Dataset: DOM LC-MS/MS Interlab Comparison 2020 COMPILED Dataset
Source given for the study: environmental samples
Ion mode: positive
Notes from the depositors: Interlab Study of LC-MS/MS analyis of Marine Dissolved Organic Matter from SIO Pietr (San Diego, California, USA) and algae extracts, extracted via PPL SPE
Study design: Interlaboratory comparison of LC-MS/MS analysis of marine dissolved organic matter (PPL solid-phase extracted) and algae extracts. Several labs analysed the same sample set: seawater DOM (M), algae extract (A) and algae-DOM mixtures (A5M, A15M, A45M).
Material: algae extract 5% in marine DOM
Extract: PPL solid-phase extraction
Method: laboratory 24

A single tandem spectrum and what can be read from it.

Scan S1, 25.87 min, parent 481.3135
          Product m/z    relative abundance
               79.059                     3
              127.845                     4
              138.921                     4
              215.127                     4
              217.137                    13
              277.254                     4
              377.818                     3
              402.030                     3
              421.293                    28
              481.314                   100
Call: Ion formula C25H46NaO7+; adduct and structure open. Another ion of the same compound would help confirm this.
